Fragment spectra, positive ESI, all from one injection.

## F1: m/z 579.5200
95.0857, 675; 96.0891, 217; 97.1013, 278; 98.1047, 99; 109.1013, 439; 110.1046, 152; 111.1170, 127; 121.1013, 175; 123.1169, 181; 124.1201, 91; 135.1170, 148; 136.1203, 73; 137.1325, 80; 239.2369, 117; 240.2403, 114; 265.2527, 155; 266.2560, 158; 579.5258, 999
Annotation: By mass alone: 137.1325 C10H17+, 135.1170 C10H15+, 123.1169 C9H15+, 121.1013 C9H13+, 111.1170 C8H15+, 109.1013 C8H13+, 97.1013 C7H13+, 95.0857 C7H11+. tR 2919 s.

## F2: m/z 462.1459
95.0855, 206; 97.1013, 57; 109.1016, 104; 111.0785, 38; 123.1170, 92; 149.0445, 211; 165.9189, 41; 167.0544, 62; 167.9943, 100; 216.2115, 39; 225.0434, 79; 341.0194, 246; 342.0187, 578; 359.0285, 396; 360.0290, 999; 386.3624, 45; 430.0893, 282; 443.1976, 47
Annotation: By mass alone: 123.1170 C9H15+, 109.1016 C8H13+, 97.1013 C7H13+, 95.0855 C7H11+. tR 2956 s.

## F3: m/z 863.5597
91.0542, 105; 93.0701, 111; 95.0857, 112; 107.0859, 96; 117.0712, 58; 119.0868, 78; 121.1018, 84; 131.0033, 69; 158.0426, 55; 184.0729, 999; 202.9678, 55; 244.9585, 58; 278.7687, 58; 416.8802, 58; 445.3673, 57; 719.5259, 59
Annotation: By mass alone: 121.1018 C9H13+, 119.0868 C9H11+, 117.0712 C9H9+, 107.0859 C8H11+, 95.0857 C7H11+, 93.0701 C7H9+, 91.0542 C7H7+. tR 2957 s.

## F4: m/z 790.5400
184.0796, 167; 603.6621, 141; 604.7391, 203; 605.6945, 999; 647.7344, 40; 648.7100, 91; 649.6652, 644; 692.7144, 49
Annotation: Tentative composition C43H78NNaO8P+. Another ion of the same compound would help confirm this. Much of the strong signal is not assigned to this ion. tR 2985 s.

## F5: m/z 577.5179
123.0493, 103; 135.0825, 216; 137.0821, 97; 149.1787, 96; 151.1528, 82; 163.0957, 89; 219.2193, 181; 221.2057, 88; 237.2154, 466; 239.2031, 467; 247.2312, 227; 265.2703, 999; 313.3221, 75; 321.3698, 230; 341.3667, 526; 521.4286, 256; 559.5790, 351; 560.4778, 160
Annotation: Tentative composition C37H69O4+. tR 2989 s.

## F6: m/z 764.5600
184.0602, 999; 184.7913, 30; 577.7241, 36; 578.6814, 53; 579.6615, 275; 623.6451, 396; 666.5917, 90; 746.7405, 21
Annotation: Tentative composition C44H79NO7P+. tR 2990 s.
Peak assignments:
  184.0602: C8H10NO4+

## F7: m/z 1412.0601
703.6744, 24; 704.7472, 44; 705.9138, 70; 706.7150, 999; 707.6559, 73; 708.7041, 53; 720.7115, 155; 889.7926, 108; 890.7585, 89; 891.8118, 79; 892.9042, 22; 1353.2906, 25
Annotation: Tentative composition C76H153N2O16P2+. Another ion of the same compound would help confirm this. Much of the strong signal is not assigned to this ion. tR 3027 s.

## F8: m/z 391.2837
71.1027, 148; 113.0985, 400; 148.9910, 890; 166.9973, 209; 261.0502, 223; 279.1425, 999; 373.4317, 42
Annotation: Tentative composition C24H39O4+. Much of the strong signal is not assigned to this ion. tR 3030 s.

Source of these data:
Source: Mus musculus; MERS coronavirus
Instrument: LTQ Orbitrap Velos
Treatment: icMERS-CoV MA1 infection, 5x10^6 pfu
Dose: 5x10^6 pfu
Material: lung
Method: lipidomics LC-MS/MS positive mode, LTQ Orbitrap Velos, HSS T3
Time: day 7
Strain: C57BL/6J-hDPP4
Data set: Mouse lung lipidome response to an icMERS coronavirus MM001
